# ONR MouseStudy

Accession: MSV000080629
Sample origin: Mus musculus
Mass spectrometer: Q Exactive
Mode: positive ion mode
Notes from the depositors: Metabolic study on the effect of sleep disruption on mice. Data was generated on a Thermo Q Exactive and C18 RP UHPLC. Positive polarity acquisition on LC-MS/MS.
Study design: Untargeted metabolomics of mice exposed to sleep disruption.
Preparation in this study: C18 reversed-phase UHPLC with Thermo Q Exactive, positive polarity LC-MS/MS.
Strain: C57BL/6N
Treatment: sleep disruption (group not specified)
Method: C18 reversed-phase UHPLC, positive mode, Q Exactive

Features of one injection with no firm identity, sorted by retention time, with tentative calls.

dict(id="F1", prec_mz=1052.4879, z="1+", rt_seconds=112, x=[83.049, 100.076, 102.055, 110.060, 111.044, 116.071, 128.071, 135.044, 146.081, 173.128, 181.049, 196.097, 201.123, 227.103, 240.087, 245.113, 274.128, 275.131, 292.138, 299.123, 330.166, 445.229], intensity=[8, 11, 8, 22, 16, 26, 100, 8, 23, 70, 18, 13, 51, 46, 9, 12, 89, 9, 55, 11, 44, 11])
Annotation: Fragments with one fitting formula: 146.081 C6H12NO3+, 116.071 C5H10NO2+, 102.055 C4H8NO2+.

dict(id="F2", prec_mz=335.2077, z="1+", rt_seconds=112, x=[70.065, 72.081, 83.061, 84.081, 86.097, 116.071, 117.074, 120.081, 121.084, 129.102, 188.070, 191.118, 219.113, 233.165, 262.191, 274.191, 275.195, 289.202, 290.209, 291.167, 291.216, 335.207], intensity=[18, 6, 3, 10, 24, 43, 3, 51, 3, 5, 3, 15, 3, 10, 3, 21, 4, 82, 13, 4, 4, 100], ion=["C4H8N+", "C4H10N+", "", "C5H10N+", "C5H12N+", "C5H10NO2+", "", "C8H10N+", "", "C6H13N2O+", "C11H10NO2+", "C11H15N2O+", "", "C14H21N2O+", "C15H24N3O+ loss of C2H3NO2", "C16H24N3O+ loss of CH3NO2", "", "C16H25N4O+ loss of CH2O2", "C16H26N4O+•", "", "C16H27N4O+ loss of CO2", "C17H27N4O3+ (precursor)"])
Annotation: Tentative composition C17H27N4O3+. A better scan would help confirm this.

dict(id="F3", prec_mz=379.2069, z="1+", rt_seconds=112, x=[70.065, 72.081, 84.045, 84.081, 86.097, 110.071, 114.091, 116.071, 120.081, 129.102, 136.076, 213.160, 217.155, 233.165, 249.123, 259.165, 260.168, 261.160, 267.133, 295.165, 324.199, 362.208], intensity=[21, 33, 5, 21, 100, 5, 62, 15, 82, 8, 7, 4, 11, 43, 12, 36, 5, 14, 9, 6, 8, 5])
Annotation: Mass differences fit C6H10O5 to 217.155. Fragments with one fitting formula: 120.081 C8H10N+, 116.071 C5H10NO2+, 86.097 C5H12N+, 84.081 C5H10N+, 84.045 C4H6NO+, 72.081 C4H10N+, 70.065 C4H8N+. Possible markers: 120.081 (phenylalanine immonium), 86.097 (leucine or isoleucine immonium), 84.081 (lysine or pipecolate immonium). Candidate ion formulas, none certain: C16H31N2O8+, score 0.25.

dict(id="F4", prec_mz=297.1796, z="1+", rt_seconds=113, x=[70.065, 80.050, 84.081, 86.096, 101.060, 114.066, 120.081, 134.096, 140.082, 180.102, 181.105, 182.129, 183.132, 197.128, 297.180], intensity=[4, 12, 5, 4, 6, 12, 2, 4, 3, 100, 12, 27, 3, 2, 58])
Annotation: Fragments with one fitting formula: 84.081 C5H10N+, 80.050 C5H6N+. Candidate ion formulas, none certain: C15H25N2O4+, score 0.26.

dict(id="F5", prec_mz=309.1795, z="1+", rt_seconds=113, x=[55.055, 70.065, 72.081, 83.049, 84.045, 84.081, 86.097, 101.060, 109.076, 110.071, 114.055, 116.071, 120.081, 129.102, 142.050, 146.027, 147.058, 208.029, 209.128, 210.133, 264.170, 309.180], intensity=[6, 7, 6, 3, 3, 12, 11, 8, 2, 3, 3, 4, 4, 4, 7, 4, 2, 6, 23, 3, 7, 100], ion=["C4H7+", "C4H8N+", "C4H10N+", "C5H7O+", "C4H6NO+", "C5H10N+", "C5H12N+", "C5H9O2+", "C6H9N2+", "", "C5H8NO2+", "C5H10NO2+", "C8H10N+", "C6H13N2O+", "C6H8NO3+", "", "", "", "C11H17N2O2+", "", "", "C16H25N2O4+ (precursor)"])
Annotation: Ion C16H25N2O4+, likely [M+H]+ of C16H24N2O4; structure open. A better scan would help confirm this.

dict(id="F6", prec_mz=330.2385, z="1+", rt_seconds=114, x=[70.065, 72.081, 73.084, 84.081, 86.097, 87.100, 116.071, 118.086, 185.165, 186.168, 213.160, 214.163, 231.170], intensity=[5, 52, 2, 5, 100, 5, 5, 2, 80, 10, 27, 4, 7], ion=["C4H8N+", "C4H10N+", "", "C5H10N+", "C5H12N+", "", "C5H10NO2+", "", "C10H21N2O+", "", "C11H21N2O2+", "", "C11H23N2O3+ loss of C5H9NO"])
Annotation: Ion C16H32N3O4+, likely [M+H]+ of C16H31N3O4; structure open. Class: Polypeptides.
Chance of each structure for C16H31N3O4 [M+H]+: Leu-Val-Val, CC(C)CC(N)C(=O)NC(C(=O)NC(C(=O)O)C(C)C)C(C)C 0.11 | Ile-Val-Val, CCC(C)C(N)C(=O)NC(C(=O)NC(C(=O)O)C(C)C)C(C)C 0.05 | Val-Ile-Val, CCC(C)C(NC(=O)C(N)C(C)C)C(=O)NC(C(=O)O)C(C)C 0.05 | Val-Leu-Val, CC(C)CC(NC(=O)C(N)C(C)C)C(=O)NC(C(=O)O)C(C)C 0.03 | none of these 0.76

dict(id="F7", prec_mz=231.1123, z="1+", rt_seconds=114, x=[56.050, 70.065, 72.081, 74.024, 84.081, 86.096, 130.065, 132.102, 144.081, 146.060, 154.065, 158.096, 159.100, 168.081, 168.138, 186.149, 188.070, 189.073, 214.086, 214.143, 215.090, 231.112], intensity=[4, 4, 41, 5, 9, 44, 15, 4, 6, 11, 5, 100, 12, 16, 69, 64, 27, 4, 28, 7, 5, 16], ion=["", "C4H8N+", "C4H10N+", "C2H4NO2+", "C5H10N+", "", "C9H8N+", "", "C10H10N+ loss of C3H5NO2", "C9H8NO+ loss of C4H7NO", "C11H8N+ loss of C2H7NO2", "C11H12N+ loss of C2H3NO2", "", "C12H10N+ loss of CH5NO2", "", "", "C11H10NO2+ loss of C2H5N", "", "C13H12NO2+ loss of NH3", "", "", "C13H15N2O2+ (precursor)"])
Annotation: Tentatively Tetrahydroharman-3-carboxylic acid, CC1NC(C(=O)O)Cc2c1[nH]c1ccccc21 (C13H14N2O2, [M+H]+).
Chance of each structure for C13H14N2O2 [M+H]+: Tetrahydroharman-3-carboxylic acid, CC1NC(C(=O)O)Cc2c1[nH]c1ccccc21 0.61 | CC1c2c([nH]c3ccccc23)CNC1C(=O)O 0.03 | none of these 0.36

dict(id="F8", prec_mz=236.1649, z="1+", rt_seconds=114, x=[55.055, 69.070, 70.065, 72.081, 83.049, 84.081, 86.096, 93.070, 101.060, 105.070, 107.049, 107.085, 120.081, 121.065, 129.102, 136.112, 163.075, 177.103, 180.102, 208.097, 217.123, 236.164], intensity=[9, 5, 8, 7, 5, 21, 17, 6, 11, 6, 5, 5, 46, 8, 7, 34, 5, 10, 21, 8, 6, 100], ion=["C4H7+", "C5H9+", "C4H8N+", "C4H10N+", "C5H7O+", "C5H10N+", "C5H12N+", "C7H9+", "C5H9O2+", "C8H9+", "C7H7O+", "C8H11+", "C8H10N+", "C8H9O+", "", "C9H14N+", "C10H11O2+ loss of C4H11N", "", "C10H14NO2+ loss of C4H8", "", "", "C14H22NO2+ (precursor)"])
Annotation: Tentative composition C14H22NO2+.

dict(id="F9", prec_mz=394.2344, z="1+", rt_seconds=115, x=[69.070, 70.065, 72.081, 84.081, 86.097, 87.100, 116.071, 120.081, 129.102, 136.076, 165.054, 182.081, 185.165, 186.168, 213.160, 214.163, 233.165, 281.149], intensity=[2, 6, 38, 6, 100, 5, 4, 6, 4, 5, 3, 8, 65, 7, 26, 4, 2, 4], ion=["", "C4H8N+", "C4H10N+", "C5H10N+", "C5H12N+", "", "C5H10NO2+", "C8H10N+", "", "C8H10NO+", "", "C9H12NO3+", "C10H21N2O+", "", "C11H21N2O2+", "", "", "C14H21N2O4+"])
Annotation: Ion C20H32N3O5+, likely [M+H]+ of C20H31N3O5; structure open.
Chance of each structure for C20H31N3O5 [M+H]+: Ile-Val-Tyr, CCC(C)C(N)C(=O)NC(C(=O)NC(Cc1ccc(O)cc1)C(=O)O)C(C)C 0.06 | Val-Ile-Tyr, CCC(C)C(NC(=O)C(N)C(C)C)C(=O)NC(Cc1ccc(O)cc1)C(=O)O 0.05 | none of these 0.89

dict(id="F10", prec_mz=342.2384, z="1+", rt_seconds=115, x=[69.070, 70.065, 72.081, 84.081, 86.096, 87.100, 116.071, 117.074, 199.180, 200.184, 227.175, 228.179, 229.154], intensity=[2, 13, 4, 5, 100, 5, 69, 3, 48, 6, 18, 3, 2], ion=["", "C4H8N+", "", "C5H10N+", "C5H12N+", "", "C5H10NO2+", "", "C11H23N2O+", "", "C12H23N2O2+", "", ""])
Annotation: Tentatively Ile-Ile-Pro, CCC(C)C(N)C(=O)NC(C(=O)N1CCCC1C(=O)O)C(C)CC or a related isomer (C17H31N3O4, [M+H]+). Class: Carboxylic acids and derivatives.
Chance of each structure for C17H31N3O4 [M+H]+: Ile-Ile-Pro, CCC(C)C(N)C(=O)NC(C(=O)N1CCCC1C(=O)O)C(C)CC 0.25 | Ile-Leu-Pro, CCC(C)C(N)C(=O)NC(CC(C)C)C(=O)N1CCCC1C(=O)O 0.08 | Leu-Ile-Pro, CCC(C)C(NC(=O)C(N)CC(C)C)C(=O)N1CCCC1C(=O)O 0.05 | Leu-Leu-Pro, CC(C)CC(N)C(=O)NC(CC(C)C)C(=O)N1CCCC1C(=O)O 0.05 | none of these 0.57

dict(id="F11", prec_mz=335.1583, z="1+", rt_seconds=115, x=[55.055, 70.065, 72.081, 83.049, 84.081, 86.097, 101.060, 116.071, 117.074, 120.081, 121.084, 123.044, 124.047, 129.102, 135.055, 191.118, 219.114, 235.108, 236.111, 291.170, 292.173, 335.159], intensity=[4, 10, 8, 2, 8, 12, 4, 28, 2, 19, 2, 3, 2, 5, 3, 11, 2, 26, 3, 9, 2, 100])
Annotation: Mass differences fit CO2 to 291.170. Fragments with one fitting formula: 120.081 C8H10N+, 116.071 C5H10NO2+, 86.097 C5H12N+, 84.081 C5H10N+, 72.081 C4H10N+, 70.065 C4H8N+, 55.055 C4H7+. Possible markers: 120.081 (phenylalanine immonium), 86.097 (leucine or isoleucine immonium), 84.081 (lysine or pipecolate immonium). Candidate ion formulas, none certain: C17H23N2O5+, score 0.49.

dict(id="F12", prec_mz=192.0653, z="1+", rt_seconds=117, x=[146.060, 147.063, 192.065], intensity=[100, 11, 11], ion=["C9H8NO+ loss of CH2O2", "", "C10H10NO3+ (precursor)"])
Annotation: Tentatively 5-hydroxyindole-3-acetic acid, O=C(O)Cc1c[nH]c2ccc(O)cc12 (C10H9NO3, [M+H]+).
Chance of each structure for C10H9NO3 [M+H]+: 5-hydroxyindole-3-acetic acid, O=C(O)Cc1c[nH]c2ccc(O)cc12 0.52 | (2-oxo-2,3-dihydro-1H-indol-3-yl)acetic acid, O=C(O)CC1C(O)=Nc2ccccc21 0.04 | none of these 0.44

dict(id="F13", prec_mz=478.2401, z="1+", rt_seconds=117, x=[70.065, 72.081, 84.044, 84.081, 86.096, 110.071, 116.071, 120.081, 129.102, 130.086, 136.076, 146.060, 147.064, 150.091, 192.065, 193.069, 215.141, 233.153, 251.165, 269.174, 270.178], intensity=[16, 8, 4, 9, 14, 4, 11, 3, 4, 2, 3, 63, 6, 2, 100, 10, 2, 4, 3, 17, 2], ion=["C4H8N+", "C4H10N+", "", "C5H10N+", "C5H12N+", "", "C5H10NO2+", "", "", "", "", "C9H8NO+", "", "", "C10H10NO3+", "", "", "", "", "C15H25O4+", ""])
Annotation: Tentative composition C25H36NO8+.

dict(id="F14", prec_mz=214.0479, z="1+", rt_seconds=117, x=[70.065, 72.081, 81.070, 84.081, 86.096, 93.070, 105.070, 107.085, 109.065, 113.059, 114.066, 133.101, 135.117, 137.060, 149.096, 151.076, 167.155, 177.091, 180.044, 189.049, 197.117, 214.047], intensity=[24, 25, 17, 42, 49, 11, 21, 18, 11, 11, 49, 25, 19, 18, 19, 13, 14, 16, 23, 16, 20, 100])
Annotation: Tentative composition C10H9NNaO3+.

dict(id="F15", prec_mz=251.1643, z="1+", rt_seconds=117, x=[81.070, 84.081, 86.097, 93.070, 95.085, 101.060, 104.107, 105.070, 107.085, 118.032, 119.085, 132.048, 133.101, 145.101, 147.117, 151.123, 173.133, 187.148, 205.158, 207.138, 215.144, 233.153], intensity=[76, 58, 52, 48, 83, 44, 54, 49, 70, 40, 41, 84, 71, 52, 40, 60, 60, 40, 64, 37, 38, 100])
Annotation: Mass differences fit H2O to 233.153, 2 H2O to 215.144, CH2O2 to 205.158, CH2O2 + H2O to 187.148. Fragments with one fitting formula: 173.133 C13H17+, 147.117 C11H15+, 145.101 C11H13+, 119.085 C9H11+, 107.085 C8H11+, 105.070 C8H9+, 104.107 C5H14NO+, 95.085 C7H11+, 93.070 C7H9+, 86.097 C5H12N+, 84.081 C5H10N+, 81.070 C6H9+. Possible markers: 104.107 (choline), 86.097 (leucine or isoleucine immonium), 84.081 (lysine or pipecolate immonium).

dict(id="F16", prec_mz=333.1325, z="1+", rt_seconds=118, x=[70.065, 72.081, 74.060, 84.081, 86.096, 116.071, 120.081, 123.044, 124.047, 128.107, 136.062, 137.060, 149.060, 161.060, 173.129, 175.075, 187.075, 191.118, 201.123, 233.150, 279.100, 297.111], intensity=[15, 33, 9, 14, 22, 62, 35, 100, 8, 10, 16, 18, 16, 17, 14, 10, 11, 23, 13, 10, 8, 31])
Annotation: Mass differences fit 2 H2O to 297.111, C6H10O4 to 187.075. Fragments with one fitting formula: 120.081 C8H10N+, 116.071 C5H10NO2+, 86.096 C5H12N+, 84.081 C5H10N+, 74.060 C3H8NO+, 72.081 C4H10N+, 70.065 C4H8N+. Possible markers: 120.081 (phenylalanine immonium), 86.096 (leucine or isoleucine immonium), 70.065 (proline immonium).

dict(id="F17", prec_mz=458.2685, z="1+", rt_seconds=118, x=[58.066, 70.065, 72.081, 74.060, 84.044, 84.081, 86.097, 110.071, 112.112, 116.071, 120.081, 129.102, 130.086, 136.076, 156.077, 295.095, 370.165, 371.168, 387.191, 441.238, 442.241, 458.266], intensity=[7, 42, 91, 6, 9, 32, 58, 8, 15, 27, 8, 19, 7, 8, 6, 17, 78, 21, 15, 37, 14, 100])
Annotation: Fragments with one fitting formula: 120.081 C8H10N+, 116.071 C5H10NO2+, 112.112 C7H14N+, 86.097 C5H12N+, 84.081 C5H10N+, 84.044 C4H6NO+, 74.060 C3H8NO+, 72.081 C4H10N+, 70.065 C4H8N+, 58.066 C3H8N+. Possible markers: 86.097 (leucine or isoleucine immonium), 84.081 (lysine or pipecolate immonium), 70.065 (proline immonium).

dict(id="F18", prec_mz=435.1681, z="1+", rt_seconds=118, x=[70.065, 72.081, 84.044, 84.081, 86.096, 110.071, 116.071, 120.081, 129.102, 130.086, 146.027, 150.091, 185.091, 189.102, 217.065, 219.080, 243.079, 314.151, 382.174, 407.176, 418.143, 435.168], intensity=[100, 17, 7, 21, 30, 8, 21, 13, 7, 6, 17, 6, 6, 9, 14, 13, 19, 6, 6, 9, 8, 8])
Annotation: Fragments with one fitting formula: 120.081 C8H10N+, 116.071 C5H10NO2+, 86.096 C5H12N+, 84.081 C5H10N+, 84.044 C4H6NO+, 72.081 C4H10N+, 70.065 C4H8N+. Possible markers: 86.096 (leucine or isoleucine immonium), 84.081 (lysine or pipecolate immonium), 70.065 (proline immonium). Candidate ion formulas, none certain: C20H27N4O5S+, score 0.26.

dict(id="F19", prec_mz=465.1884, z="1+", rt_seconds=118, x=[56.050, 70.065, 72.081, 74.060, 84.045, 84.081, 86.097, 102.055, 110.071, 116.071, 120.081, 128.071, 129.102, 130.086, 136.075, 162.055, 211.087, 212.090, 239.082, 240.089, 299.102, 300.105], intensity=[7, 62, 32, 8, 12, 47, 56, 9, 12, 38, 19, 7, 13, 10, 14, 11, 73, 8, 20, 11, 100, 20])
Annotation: Fragments with one fitting formula: 120.081 C8H10N+, 116.071 C5H10NO2+, 102.055 C4H8NO2+, 86.097 C5H12N+, 84.081 C5H10N+, 84.045 C4H6NO+, 74.060 C3H8NO+, 72.081 C4H10N+, 70.065 C4H8N+, 56.050 C3H6N+. Possible markers: 120.081 (phenylalanine immonium), 86.097 (leucine or isoleucine immonium), 84.081 (lysine or pipecolate immonium).

dict(id="F20", prec_mz=555.3195, z="1+", rt_seconds=118, x=[70.065, 72.045, 72.081, 84.044, 84.081, 86.096, 99.092, 100.076, 101.079, 110.071, 113.071, 116.071, 120.081, 129.102, 136.076, 155.118, 171.149, 225.091, 421.211, 537.307, 538.310, 555.318], intensity=[16, 4, 9, 4, 11, 9, 3, 100, 6, 3, 4, 11, 3, 4, 3, 17, 14, 7, 7, 23, 10, 51], ion=["C4H8N+", "", "C4H10N+", "", "C5H10N+", "C5H12N+", "", "C5H10NO+", "", "", "", "C5H10NO2+", "", "C6H13N2O+", "", "C8H15N2O+", "C9H19N2O+", "C15H13O2+", "C25H29N2O4+", "C30H41N4O5+ loss of H2O", "", "C30H43N4O6+ (precursor)"])
Annotation: Ion C30H43N4O6+, likely [M+H]+ of C30H42N4O6; structure open. A better scan would help confirm this.

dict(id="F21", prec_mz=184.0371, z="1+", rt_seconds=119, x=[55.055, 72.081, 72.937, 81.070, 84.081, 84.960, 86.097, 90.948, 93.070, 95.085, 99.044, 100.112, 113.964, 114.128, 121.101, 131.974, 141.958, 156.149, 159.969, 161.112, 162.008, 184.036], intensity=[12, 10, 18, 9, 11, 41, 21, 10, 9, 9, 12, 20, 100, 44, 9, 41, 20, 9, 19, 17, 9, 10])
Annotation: Likely inorganic or metal-containing ion. A better scan would help confirm this.

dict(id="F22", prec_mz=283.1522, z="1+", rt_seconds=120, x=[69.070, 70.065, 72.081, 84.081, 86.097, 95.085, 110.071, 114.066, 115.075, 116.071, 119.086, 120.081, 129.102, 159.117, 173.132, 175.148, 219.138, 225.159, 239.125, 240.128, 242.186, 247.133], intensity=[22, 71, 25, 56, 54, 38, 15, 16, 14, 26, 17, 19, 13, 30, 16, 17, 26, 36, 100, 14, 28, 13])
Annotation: Fragments with one fitting formula: 173.132 C13H17+, 159.117 C12H15+, 120.081 C8H10N+, 119.086 C9H11+, 116.071 C5H10NO2+, 95.085 C7H11+, 86.097 C5H12N+, 84.081 C5H10N+, 72.081 C4H10N+, 70.065 C4H8N+, 69.070 C5H9+. Possible markers: 120.081 (phenylalanine immonium), 86.097 (leucine or isoleucine immonium), 84.081 (lysine or pipecolate immonium).
